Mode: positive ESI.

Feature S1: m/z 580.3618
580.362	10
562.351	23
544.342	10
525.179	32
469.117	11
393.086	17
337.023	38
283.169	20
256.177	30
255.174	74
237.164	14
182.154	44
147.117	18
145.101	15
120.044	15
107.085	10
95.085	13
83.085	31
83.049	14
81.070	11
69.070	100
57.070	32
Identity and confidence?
Precursor loses H2O to 562.351. Ranked ion formulas (unconfirmed): C35H50NO6+ (75% of fragment height). Assuming C35H50NO6+: assigned ions: 562.351 C35H48NO5+, 544.342 C35H46NO4+, 283.169 C19H23O2+, 255.174 C18H23O+, 237.164 C18H21+, 182.154 C11H20NO+, 147.117 C11H15+, 145.101 C11H13+, 120.044 C7H6NO+, 107.085 C8H11+, 95.085 C7H11+, 83.085 C6H11+, 83.049 C5H7O+, 81.070 C6H9+, 69.070 C5H9+, 57.070 C4H9+. Eluted at 8.2 min.

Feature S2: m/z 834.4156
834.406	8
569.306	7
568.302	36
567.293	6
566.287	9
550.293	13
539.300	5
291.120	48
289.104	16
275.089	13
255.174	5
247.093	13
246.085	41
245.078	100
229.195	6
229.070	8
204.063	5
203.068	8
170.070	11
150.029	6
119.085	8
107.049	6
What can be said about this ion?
By mass alone: 119.085 C9H11+, 107.049 C7H7O+. Eluted at 8.1 min.

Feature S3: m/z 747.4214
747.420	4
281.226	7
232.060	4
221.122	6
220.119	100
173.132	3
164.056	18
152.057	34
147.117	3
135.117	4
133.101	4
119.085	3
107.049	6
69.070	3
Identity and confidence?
By mass alone: 164.056 C6H6N5O+, 107.049 C7H7O+. Ranked ion formulas (unconfirmed): C44H55N6O5+ (95% of fragment height). Eluted at 8.0 min.

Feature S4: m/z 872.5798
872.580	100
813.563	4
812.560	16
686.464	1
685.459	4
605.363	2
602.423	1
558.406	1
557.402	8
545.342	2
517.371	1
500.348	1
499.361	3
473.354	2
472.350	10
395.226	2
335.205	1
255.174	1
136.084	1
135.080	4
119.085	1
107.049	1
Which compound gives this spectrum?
Precursor loses C2H4O2 to 812.560. By mass alone: 135.080 C9H11O+, 119.085 C9H11+, 107.049 C7H7O+. Eluted at 8.1 min.

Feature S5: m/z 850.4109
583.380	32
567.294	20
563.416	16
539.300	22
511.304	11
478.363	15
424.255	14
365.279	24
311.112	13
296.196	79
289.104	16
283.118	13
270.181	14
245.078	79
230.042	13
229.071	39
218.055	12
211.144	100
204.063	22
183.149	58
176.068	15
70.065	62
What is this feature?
By mass alone: 70.065 C4H8N+. Commonly read as 70.065 (proline immonium), though other structures fit. Eluted at 8.1 min.

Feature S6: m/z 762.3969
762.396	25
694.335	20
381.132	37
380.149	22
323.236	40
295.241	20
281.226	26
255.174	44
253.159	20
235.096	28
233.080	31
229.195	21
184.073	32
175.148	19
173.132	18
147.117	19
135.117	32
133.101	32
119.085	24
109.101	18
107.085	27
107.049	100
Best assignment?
Precursor loses C5H8 to 694.335. By mass alone: 173.132 C13H17+, 147.117 C11H15+, 135.117 C10H15+, 133.101 C10H13+, 119.085 C9H11+, 109.101 C8H13+, 107.085 C8H11+, 107.049 C7H7O+. Eluted at 8.2 min.

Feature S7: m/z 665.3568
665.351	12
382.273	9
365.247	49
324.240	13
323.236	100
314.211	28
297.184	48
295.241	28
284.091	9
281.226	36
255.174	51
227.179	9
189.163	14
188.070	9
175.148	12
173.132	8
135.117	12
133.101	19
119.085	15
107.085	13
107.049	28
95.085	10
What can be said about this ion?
By mass alone: 173.132 C13H17+, 135.117 C10H15+, 133.101 C10H13+, 119.085 C9H11+, 107.085 C8H11+, 107.049 C7H7O+, 95.085 C7H11+. Ranked ion formulas (unconfirmed): C41H49N2O6+ (100% of fragment height). Eluted at 8.3 min.

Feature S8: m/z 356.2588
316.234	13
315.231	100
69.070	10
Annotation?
Ranked ion formulas (unconfirmed): C23H34NO2+ (89% of fragment height). The first would be C23H33NO2 as [M+H]+. Assuming C23H34NO2+: main product ions: 315.231 C21H31O2+, 69.070 C5H9+. Eluted at 7.9 min.

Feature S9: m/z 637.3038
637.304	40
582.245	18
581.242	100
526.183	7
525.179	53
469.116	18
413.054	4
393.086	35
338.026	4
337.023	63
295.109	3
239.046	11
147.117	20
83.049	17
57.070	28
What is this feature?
Tentative composition C33H51O8P2+. Eluted at 8.2 min.
Peaks: m/z 637.304 C33H51O8P2+ (precursor); m/z 581.242 C29H43O8P2+ loss of C4H8; m/z 525.179 C25H35O8P2+; m/z 469.116 C21H27O8P2+; m/z 393.086 C15H23O8P2+; m/z 337.023 C11H15O8P2+; m/z 239.046 C11H12O4P+; m/z 147.117 C11H15+; m/z 83.049 C5H7O+; m/z 57.070 C4H9+
Ranked candidates for C33H50O8P2 [M+H]+: CC(C)(C)c1ccc(OP2(=O)OCC3(CO2)COP(=O)(Oc2ccc(C(C)(C)C)cc2C(C)(C)C)OC3)c(C(C)(C)C)c1: 0.47; none of these: 0.53

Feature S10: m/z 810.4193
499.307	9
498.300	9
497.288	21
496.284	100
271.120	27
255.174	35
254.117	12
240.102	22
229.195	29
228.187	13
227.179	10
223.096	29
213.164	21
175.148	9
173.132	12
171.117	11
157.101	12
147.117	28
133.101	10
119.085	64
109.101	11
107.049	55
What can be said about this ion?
Tentative composition C48H60NO10+. Eluted at 8.1 min.
Peaks: m/z 498.300 C33H40NO3+; m/z 496.284 C33H38NO3+; m/z 271.120 C16H17NO3+•; m/z 255.174 C18H23O+; m/z 254.117 C16H16NO2+; m/z 240.102 C15H14NO2+; m/z 229.195 C17H25+; m/z 228.187 C17H24+•; m/z 227.179 C17H23+; m/z 223.096 C12H15O4+; m/z 213.164 C16H21+; m/z 175.148 C13H19+; m/z 173.132 C13H17+; m/z 171.117 C13H15+; m/z 157.101 C12H13+; m/z 147.117 C11H15+; m/z 133.101 C10H13+; m/z 119.085 C9H11+; m/z 109.101 C8H13+; m/z 107.049 C7H7O+

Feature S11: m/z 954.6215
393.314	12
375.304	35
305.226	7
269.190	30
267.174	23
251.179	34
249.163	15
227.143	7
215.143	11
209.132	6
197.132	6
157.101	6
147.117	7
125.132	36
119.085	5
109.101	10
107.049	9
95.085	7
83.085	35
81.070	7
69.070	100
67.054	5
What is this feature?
By mass alone: 157.101 C12H13+, 147.117 C11H15+, 125.132 C9H17+, 119.085 C9H11+, 109.101 C8H13+, 107.049 C7H7O+, 95.085 C7H11+, 83.085 C6H11+, 81.070 C6H9+, 69.070 C5H9+, 67.054 C5H7+. Eluted at 8.1 min.

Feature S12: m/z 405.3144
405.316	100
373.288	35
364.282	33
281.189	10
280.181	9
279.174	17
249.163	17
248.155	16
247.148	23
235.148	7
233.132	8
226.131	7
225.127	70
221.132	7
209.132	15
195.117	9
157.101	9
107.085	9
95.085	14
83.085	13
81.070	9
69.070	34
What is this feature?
Precursor loses CH4O to 373.288. Ranked ion formulas (unconfirmed): C29H41O+ (89% of fragment height). Assuming C29H41O+: peaks explained: 373.288 C28H37+, 281.189 C20H25O+, 279.174 C20H23O+, 249.163 C19H21+, 247.148 C19H19+, 235.148 C18H19+, 233.132 C18H17+, 225.127 C16H17O+, 221.132 C17H17+, 209.132 C16H17+, 195.117 C15H15+, 157.101 C12H13+, 107.085 C8H11+, 95.085 C7H11+, 83.085 C6H11+, 81.070 C6H9+, 69.070 C5H9+. Eluted at 8.1 min.

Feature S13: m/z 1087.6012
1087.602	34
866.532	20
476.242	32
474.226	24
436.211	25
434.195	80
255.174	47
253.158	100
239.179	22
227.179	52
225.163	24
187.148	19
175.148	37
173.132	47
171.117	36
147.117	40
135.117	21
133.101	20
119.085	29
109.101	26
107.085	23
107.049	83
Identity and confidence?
Ion C68H83N2O10+, likely [2M+H]+ of C34H41NO5; structure open. Another ion of the same compound would help confirm this. Eluted at 8.1 min.
Peaks: m/z 1087.602 C68H83N2O10+ (precursor); m/z 476.242 C29H34NO5+; m/z 474.226 C29H32NO5+; m/z 436.211 C26H30NO5+; m/z 434.195 C26H28NO5+; m/z 255.174 C18H23O+; m/z 253.158 C18H21O+; m/z 239.179 C18H23+; m/z 227.179 C17H23+; m/z 225.163 C17H21+; m/z 187.148 C14H19+; m/z 175.148 C13H19+; m/z 173.132 C13H17+; m/z 171.117 C13H15+; m/z 147.117 C11H15+; m/z 135.117 C10H15+; m/z 133.101 C10H13+; m/z 119.085 C9H11+; m/z 109.101 C8H13+; m/z 107.085 C8H11+; m/z 107.049 C7H7O+

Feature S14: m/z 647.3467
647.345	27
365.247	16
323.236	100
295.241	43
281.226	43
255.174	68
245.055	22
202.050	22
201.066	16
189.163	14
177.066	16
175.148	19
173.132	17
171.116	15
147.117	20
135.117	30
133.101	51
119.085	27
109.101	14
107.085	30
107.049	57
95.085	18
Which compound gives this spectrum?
By mass alone: 173.132 C13H17+, 171.116 C13H15+, 147.117 C11H15+, 135.117 C10H15+, 133.101 C10H13+, 119.085 C9H11+, 109.101 C8H13+, 107.085 C8H11+, 107.049 C7H7O+, 95.085 C7H11+. Ranked ion formulas (unconfirmed): C41H47N2O5+ (100% of fragment height). Eluted at 8.2 min.

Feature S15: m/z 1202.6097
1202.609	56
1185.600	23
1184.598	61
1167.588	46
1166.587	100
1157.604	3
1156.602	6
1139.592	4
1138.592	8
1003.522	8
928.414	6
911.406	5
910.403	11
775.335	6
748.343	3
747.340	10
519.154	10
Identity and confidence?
Precursor loses H2O to 1184.598, 2 H2O to 1166.587. Eluted at 8.0 min.

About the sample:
Organism: Alternaria
Mass spectrometer: Q Exactive
Preparation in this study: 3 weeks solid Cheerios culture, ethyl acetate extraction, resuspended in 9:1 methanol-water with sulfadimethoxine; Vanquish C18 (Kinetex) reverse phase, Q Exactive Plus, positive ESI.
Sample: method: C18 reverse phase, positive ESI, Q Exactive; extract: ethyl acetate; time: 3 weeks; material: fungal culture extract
Data set: Chemical and Genetic Fungal Diversity
Accession: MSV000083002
